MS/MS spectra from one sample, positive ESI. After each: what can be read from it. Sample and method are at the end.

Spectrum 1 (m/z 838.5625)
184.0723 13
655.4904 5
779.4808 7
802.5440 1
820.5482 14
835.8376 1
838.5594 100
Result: C46H81NO10P+; most likely C46H80NO10P as [M+H]+. No structure assigned. Likely class: Glycerophospholipids. Confidence 0.78. Observed at 3.7 min.
Peak formulas, by exact mass: 838.5594 precursor | 820.5482 C46H79NO9P+ (H2O lost) | 779.4808 C43H72O10P+ (C3H9N lost) | 184.0723 C5H15NO4P+

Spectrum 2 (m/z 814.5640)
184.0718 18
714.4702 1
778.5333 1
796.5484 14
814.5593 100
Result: Ion formula probably C44H81NO10P+. Likely class: Glycerophospholipids. Confidence 0.83. Observed at 3.9 min.
Peak formulas, by exact mass: 814.5593 precursor | 796.5484 C44H79NO9P+ (H2O lost) | 714.4702 C38H69NO9P+ (C6H12O lost) | 184.0718 C5H15NO4P+

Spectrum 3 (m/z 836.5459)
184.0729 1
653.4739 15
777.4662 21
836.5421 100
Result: Probably PC 36:4;O2, C44H80NO10P, as [M+Na]+. This ion alone may not settle the call. Confidence 0.74. Observed at 3.9 min.
Peak formulas, by exact mass: 836.5421 precursor | 777.4662 C41H71NaO10P+ (C3H9N lost)

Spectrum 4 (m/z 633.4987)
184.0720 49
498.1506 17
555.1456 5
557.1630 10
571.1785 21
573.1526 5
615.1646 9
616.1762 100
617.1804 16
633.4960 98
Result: Ion formula C34H70N2O6P+; adduct and structure open. Observed at 4.0 min.

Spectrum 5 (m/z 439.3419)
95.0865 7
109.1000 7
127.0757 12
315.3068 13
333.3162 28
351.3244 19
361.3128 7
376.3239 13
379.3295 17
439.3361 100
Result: Low-mass fragments fit 127.0757 C7H11O2+. Observed at 4.0 min.

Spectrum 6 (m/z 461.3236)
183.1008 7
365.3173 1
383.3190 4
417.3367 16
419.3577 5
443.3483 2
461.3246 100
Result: Ion formula C26H46NaO5+; adduct and structure open. This ion alone may not settle the call. Observed at 4.0 min.

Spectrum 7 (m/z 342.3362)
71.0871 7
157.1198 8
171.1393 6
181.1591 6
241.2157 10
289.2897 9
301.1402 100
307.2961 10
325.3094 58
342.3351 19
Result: Ion formula probably C21H44NO2+. This ion alone may not settle the call. Observed at 4.1 min.

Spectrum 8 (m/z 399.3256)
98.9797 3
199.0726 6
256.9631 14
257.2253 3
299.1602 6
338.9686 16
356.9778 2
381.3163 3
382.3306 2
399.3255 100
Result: Ion formula probably C27H43O2+. Observed at 4.1 min.

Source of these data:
Sample origin: Homo sapiens
Preparation in this study: Serum lipid extraction.
Sample metadata: clinical group: secondary progressive multiple sclerosis; method: LC-QTOF positive mode; material: serum
Dataset: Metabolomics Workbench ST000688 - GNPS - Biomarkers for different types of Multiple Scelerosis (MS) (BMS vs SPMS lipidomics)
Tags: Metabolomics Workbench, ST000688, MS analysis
